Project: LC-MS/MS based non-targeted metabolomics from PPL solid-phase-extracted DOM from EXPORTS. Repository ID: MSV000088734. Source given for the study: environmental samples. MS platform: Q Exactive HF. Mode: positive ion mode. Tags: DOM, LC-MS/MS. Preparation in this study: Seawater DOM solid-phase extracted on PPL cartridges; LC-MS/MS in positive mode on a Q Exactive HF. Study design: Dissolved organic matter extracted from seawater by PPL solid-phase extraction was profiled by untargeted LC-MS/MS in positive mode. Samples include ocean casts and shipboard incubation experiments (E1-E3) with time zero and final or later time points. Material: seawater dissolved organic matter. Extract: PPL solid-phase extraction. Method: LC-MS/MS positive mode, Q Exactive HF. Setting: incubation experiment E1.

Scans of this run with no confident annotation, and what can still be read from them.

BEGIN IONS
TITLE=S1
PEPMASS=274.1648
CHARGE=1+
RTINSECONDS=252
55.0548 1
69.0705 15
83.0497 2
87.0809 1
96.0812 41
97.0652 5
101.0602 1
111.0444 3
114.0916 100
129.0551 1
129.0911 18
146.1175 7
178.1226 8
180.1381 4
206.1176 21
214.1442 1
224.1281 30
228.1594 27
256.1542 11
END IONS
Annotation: Tentatively 6-[(6-methoxy-6-oxohexyl)amino]-6-oxohexanoic acid, COC(=O)CCCCCNC(=O)CCCCC(=O)O (C13H23NO5, [M+H]+). Class: Fatty Acyls.
Candidates for C13H23NO5 [M+H]+, with the chance of each: 6-[(6-methoxy-6-oxohexyl)amino]-6-oxohexanoic acid, COC(=O)CCCCCNC(=O)CCCCC(=O)O 67%; something else 33%
Peaks: 69.0705: C5H9+; 96.0812: C6H10N+ (loss of C7H14O5); 97.0652: C6H9O+ (loss of C7H15NO4); 114.0916: C6H12NO+ (loss of C7H12O4); 129.0911: C7H13O2+ (loss of C6H11NO3); 146.1175: C7H16NO2+ (loss of C6H8O3); 178.1226: C11H16NO+ (loss of C2H8O4); 206.1176: C12H16NO2+ (loss of CH8O3); 224.1281: C12H18NO3+ (loss of CH6O2); 228.1594: C12H22NO3+ (loss of CH2O2); 256.1542: C13H22NO4+ (loss of H2O)

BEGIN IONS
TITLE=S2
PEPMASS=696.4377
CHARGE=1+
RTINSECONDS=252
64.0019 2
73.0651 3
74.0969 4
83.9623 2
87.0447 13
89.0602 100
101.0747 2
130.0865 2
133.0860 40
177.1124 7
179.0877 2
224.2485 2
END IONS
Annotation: Likely HO-PEG15-OH, OCCOCCOCCOCCOCCOCCOCCOCCOCCOCCOCCOCCOCCOCCOCCO (C30H62O16, [M+NH4]+). Class: Organooxygen compounds.
Candidates for C30H62O16 [M+NH4]+, with the chance of each: HO-PEG15-OH, OCCOCCOCCOCCOCCOCCOCCOCCOCCOCCOCCOCCOCCOCCOCCO 88%; something else 12%
Peaks: 87.0447: C4H7O2+; 89.0602: C4H9O2+ from *CCOCCO; 133.0860: C6H13O3+ from *CCOCCOCCO; 177.1124: C8H17O4+ from *CCOCCOCCOCCO

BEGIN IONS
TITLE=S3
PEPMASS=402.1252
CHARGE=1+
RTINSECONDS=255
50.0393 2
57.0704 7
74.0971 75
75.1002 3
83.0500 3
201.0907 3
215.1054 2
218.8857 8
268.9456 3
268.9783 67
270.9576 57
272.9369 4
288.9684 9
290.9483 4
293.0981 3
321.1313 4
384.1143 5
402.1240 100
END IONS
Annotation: Small ions: 74.0971 C4H12N+, 57.0704 C4H9+.

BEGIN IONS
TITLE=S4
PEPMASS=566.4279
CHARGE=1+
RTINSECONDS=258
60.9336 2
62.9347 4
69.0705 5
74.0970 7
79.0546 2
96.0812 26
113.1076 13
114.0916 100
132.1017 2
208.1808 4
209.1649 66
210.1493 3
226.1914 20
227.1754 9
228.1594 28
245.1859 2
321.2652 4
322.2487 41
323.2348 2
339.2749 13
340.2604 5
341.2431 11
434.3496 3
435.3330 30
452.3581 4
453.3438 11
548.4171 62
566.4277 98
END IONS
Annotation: Tentatively O=C1CCCCCNC(=O)CCCCCNC(=O)CCCCCNC(=O)CCCCCNC(=O)CCCCCN1 (C30H55N5O5, [M+H]+).
Candidates for C30H55N5O5 [M+H]+, with the chance of each: O=C1CCCCCNC(=O)CCCCCNC(=O)CCCCCNC(=O)CCCCCNC(=O)CCCCCN1 58%; something else 42%
Peaks: 69.0705: C5H9+; 74.0970: C4H12N+; 96.0812: C6H10N+; 113.1076: C6H13N2+; 114.0916: C6H12NO+; 208.1808: C12H22N3+; 209.1649: C12H21N2O+; 226.1914: C12H24N3O+; 227.1754: C12H23N2O2+; 228.1594: C12H22NO3+; 340.2604: C18H34N3O3+; 341.2431: C16H31N5O3+•; 435.3330: C24H43N4O3+ (loss of C6H13NO2); 453.3438: C24H45N4O4+ (loss of C6H11NO); 548.4171: C30H54N5O4+ (loss of H2O); 566.4277: C30H56N5O5+ precursor

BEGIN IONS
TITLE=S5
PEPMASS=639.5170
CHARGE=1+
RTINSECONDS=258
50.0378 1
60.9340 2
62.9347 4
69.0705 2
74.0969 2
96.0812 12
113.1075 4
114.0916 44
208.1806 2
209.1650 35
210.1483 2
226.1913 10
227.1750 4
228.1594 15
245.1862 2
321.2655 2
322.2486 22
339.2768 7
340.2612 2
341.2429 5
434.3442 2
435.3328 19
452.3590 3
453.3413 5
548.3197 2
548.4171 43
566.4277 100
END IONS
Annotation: Small ions: 114.0916 C6H12NO+, 96.0812 C6H10N+.

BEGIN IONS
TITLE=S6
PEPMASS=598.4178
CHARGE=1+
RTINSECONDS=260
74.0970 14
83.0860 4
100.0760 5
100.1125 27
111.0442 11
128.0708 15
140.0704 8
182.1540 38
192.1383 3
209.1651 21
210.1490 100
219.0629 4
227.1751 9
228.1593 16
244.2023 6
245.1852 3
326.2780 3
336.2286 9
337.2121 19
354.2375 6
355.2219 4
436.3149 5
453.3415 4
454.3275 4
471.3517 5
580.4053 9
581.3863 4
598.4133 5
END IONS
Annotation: Ion C30H56N5O7+, likely [M+H]+ of C30H55N5O7; structure open.
Peaks: 74.0970: C4H12N+; 100.0760: C5H10NO+; 100.1125: C6H14N+; 111.0442: C6H7O2+; 128.0708: C6H10NO2+; 140.0704: C7H10NO2+; 182.1540: C11H20NO+; 209.1651: C12H21N2O+; 210.1490: C12H20NO2+; 227.1751: C12H23N2O2+; 228.1593: C12H22NO3+; 244.2023: C12H26N3O2+; 336.2286: C18H30N3O3+; 337.2121: C16H27N5O3+•; 436.3149: C19H42N5O6+ (loss of C11H14O); 598.4133: C30H56N5O7+ precursor

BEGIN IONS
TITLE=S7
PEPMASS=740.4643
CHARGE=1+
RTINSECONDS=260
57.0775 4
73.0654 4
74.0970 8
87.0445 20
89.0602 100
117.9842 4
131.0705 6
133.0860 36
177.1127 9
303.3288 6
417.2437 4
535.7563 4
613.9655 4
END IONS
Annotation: Likely HO-PEG16-OH, OCCOCCOCCOCCOCCOCCOCCOCCOCCOCCOCCOCCOCCOCCOCCOCCO (C32H66O17, [M+NH4]+). Class: Organooxygen compounds.
Candidates for C32H66O17 [M+NH4]+, with the chance of each: HO-PEG16-OH, OCCOCCOCCOCCOCCOCCOCCOCCOCCOCCOCCOCCOCCOCCOCCOCCO 82%; something else 18%
Peaks: 87.0445: C4H7O2+; 89.0602: C4H9O2+ from *CCOCCO; 131.0705: C6H11O3+; 133.0860: C6H13O3+ from *CCOCCOCCO; 177.1127: C8H17O4+ from *CCOCCOCCOCCO

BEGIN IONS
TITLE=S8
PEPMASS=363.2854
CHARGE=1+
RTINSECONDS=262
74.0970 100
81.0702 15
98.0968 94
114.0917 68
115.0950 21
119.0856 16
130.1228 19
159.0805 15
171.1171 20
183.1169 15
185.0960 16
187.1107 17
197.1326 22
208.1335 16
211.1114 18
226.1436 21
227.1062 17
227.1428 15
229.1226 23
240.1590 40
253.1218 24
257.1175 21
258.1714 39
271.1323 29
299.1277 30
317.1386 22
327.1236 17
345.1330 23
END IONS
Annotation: Small ions: 159.0805 C11H11O+, 130.1228 C7H16NO+, 119.0856 C9H11+, 114.0917 C6H12NO+, 98.0968 C6H12N+, 81.0702 C6H9+, 74.0970 C4H12N+. Tentative formulas, best first: C18H39N2O5+ (score 0.22, explains 38%).

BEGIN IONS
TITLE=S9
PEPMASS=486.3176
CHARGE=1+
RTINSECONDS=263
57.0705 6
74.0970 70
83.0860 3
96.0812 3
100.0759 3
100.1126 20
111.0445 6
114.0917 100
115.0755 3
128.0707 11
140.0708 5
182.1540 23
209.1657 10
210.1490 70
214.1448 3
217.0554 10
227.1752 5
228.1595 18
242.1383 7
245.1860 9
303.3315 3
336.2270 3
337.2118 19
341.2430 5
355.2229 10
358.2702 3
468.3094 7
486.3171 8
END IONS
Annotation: Tentatively O=C(O)CCCCCNC(=O)CCCCCNC(=O)CCCCCNC(=O)CCCCC(=O)O (C24H43N3O7, [M+H]+). Class: Carboxylic acids and derivatives.
Candidates for C24H43N3O7 [M+H]+, with the chance of each: O=C(O)CCCCCNC(=O)CCCCCNC(=O)CCCCCNC(=O)CCCCC(=O)O 51%; O=C(O)CCCCCNC(=O)CCCCC(=O)NCCCCCCNC(=O)CCCCC(=O)O (in silico) 3%; something else 46%
Peaks: 57.0705: C4H9+; 74.0970: C4H12N+; 100.1126: C6H14N+; 111.0445: C6H7O2+; 114.0917: C6H12NO+; 128.0707: C6H10NO2+; 140.0708: C7H10NO2+; 182.1540: C11H20NO+; 209.1657: C12H21N2O+; 210.1490: C12H20NO2+; 227.1752: C12H23N2O2+; 228.1595: C12H22NO3+; 245.1860: C12H25N2O3+; 355.2229: C18H31N2O5+ (loss of C6H13NO2); 468.3094: C24H42N3O6+ (loss of H2O); 486.3171: C24H44N3O7+ precursor

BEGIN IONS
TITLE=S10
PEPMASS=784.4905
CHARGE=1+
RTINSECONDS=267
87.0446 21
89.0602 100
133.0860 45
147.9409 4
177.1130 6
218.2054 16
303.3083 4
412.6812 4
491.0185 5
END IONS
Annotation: Likely HO-PEG17-OH, OCCOCCOCCOCCOCCOCCOCCOCCOCCOCCOCCOCCOCCOCCOCCOCCOCCO (C34H70O18, [M+NH4]+). Class: Organooxygen compounds.
Candidates for C34H70O18 [M+NH4]+, with the chance of each: HO-PEG17-OH, OCCOCCOCCOCCOCCOCCOCCOCCOCCOCCOCCOCCOCCOCCOCCOCCOCCO 86%; something else 14%
Peaks: 87.0446: C4H7O2+; 89.0602: C4H9O2+ from *CCOCCO; 133.0860: C6H13O3+ from *CCOCCOCCO; 177.1130: C8H17O4+ from *CCOCCOCCOCCO

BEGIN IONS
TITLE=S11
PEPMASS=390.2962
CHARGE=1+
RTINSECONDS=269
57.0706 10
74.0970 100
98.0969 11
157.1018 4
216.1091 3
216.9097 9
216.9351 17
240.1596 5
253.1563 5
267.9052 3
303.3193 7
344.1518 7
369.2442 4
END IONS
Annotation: Best ion formula, uncertain: C19H40N3O5+. This ion alone may not settle the call.
Peaks: 57.0706: C4H9+; 74.0970: C4H12N+; 98.0969: C6H12N+

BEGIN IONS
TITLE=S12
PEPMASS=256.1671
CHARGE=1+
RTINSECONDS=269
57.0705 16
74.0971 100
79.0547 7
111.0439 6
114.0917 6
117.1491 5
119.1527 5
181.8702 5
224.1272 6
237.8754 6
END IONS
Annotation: Best ion formula, uncertain: C17H22NO+.
Peaks: 57.0705: C4H9+ (loss of C13H13NO); 74.0971: C4H12N+ (loss of C13H10O); 79.0547: C6H7+ (loss of C11H15NO); 114.0917: C6H12NO+ (loss of C11H10)

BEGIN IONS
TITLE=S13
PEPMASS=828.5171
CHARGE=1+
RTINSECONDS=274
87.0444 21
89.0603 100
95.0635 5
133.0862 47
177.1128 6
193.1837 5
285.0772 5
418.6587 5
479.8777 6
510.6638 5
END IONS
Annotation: Tentatively OCCOCCOCCOCCOCCOCCOCCOCCOCCOCCOCCOCCOCCOCCOCCOCCOCCOCCO (C36H74O19, [M+NH4]+). Class: Organooxygen compounds.
Candidates for C36H74O19 [M+NH4]+, with the chance of each: OCCOCCOCCOCCOCCOCCOCCOCCOCCOCCOCCOCCOCCOCCOCCOCCOCCOCCO 68%; something else 32%
Peaks: 87.0444: C4H7O2+; 89.0603: C4H9O2+; 133.0862: C6H13O3+; 177.1128: C8H17O4+; 285.0772: C16H13O5+

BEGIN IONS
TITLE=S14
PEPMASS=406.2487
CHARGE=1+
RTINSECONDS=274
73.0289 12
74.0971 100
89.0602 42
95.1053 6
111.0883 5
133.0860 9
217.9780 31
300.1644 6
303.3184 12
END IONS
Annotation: Small ions: 133.0860 C6H13O3+, 89.0602 C4H9O2+, 73.0289 C3H5O2+. Possible markers: 89.0602 (polyethylene glycol unit).

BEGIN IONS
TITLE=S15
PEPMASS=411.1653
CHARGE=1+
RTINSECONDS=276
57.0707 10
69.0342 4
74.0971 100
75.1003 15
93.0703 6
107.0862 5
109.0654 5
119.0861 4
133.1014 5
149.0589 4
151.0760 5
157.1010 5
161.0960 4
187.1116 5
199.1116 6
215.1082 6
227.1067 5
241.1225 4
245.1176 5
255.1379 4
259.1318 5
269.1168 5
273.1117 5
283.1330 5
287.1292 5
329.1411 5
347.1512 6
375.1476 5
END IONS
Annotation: Ion C20H27O9+, likely [M+H]+ of C20H26O9; structure open. Some main peaks are unassigned, so the spectrum may be mixed.

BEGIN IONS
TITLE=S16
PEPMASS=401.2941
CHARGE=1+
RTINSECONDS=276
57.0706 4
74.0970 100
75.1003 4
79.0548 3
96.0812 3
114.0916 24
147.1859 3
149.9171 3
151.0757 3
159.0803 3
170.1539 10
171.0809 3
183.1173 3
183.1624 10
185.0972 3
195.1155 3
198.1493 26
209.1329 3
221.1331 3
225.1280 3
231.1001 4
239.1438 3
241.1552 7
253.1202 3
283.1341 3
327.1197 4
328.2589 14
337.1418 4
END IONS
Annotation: Best ion formula, uncertain: C18H42NO8+. What was isolated is the M+1 isotope of that ion.

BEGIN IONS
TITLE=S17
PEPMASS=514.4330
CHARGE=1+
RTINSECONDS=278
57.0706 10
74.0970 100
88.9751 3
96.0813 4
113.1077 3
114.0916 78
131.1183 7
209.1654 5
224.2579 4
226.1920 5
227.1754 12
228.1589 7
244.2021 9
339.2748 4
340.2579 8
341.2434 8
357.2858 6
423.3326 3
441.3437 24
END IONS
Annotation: Tentative formulas, best first: C27H56N5O4+ (score 0.50, explains 74%). Top candidate: [M+H]+ of C27H55N5O4. Under C27H56N5O4+: assigned ions: 441.3437 C23H45N4O4+, 244.2021 C12H26N3O2+, 227.1754 C12H23N2O2+, 226.1920 C12H24N3O+, 209.1654 C12H21N2O+, 131.1183 C6H15N2O+, 114.0916 C6H12NO+, 74.0970 C4H12N+, 57.0706 C4H9+.

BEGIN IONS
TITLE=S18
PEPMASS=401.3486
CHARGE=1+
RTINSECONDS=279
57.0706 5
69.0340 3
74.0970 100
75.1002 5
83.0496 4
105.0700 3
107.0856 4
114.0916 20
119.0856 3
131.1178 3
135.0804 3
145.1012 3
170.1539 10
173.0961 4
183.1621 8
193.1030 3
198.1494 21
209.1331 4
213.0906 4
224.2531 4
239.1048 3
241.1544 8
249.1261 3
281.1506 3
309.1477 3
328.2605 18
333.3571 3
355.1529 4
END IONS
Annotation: Small ions: 170.1539 C10H20NO+, 114.0916 C6H12NO+, 74.0970 C4H12N+. Tentative formulas, best first: C21H45N4O3+ (score 0.14, explains 74%).

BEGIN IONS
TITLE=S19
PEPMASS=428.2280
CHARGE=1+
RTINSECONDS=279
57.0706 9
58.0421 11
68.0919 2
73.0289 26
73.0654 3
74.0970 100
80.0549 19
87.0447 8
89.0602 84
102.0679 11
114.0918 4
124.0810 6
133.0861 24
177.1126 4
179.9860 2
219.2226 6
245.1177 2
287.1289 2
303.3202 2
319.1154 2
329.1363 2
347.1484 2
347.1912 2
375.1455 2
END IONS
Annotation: Tentative formulas, best first: C21H34NO8+ (score 0.76, explains 63%). Under C21H34NO8+: fragment formulas: 177.1126 C8H17O4+, 133.0861 C6H13O3+, 89.0602 C4H9O2+, 87.0447 C4H7O2+, 73.0289 C3H5O2+, 57.0706 C4H9+.
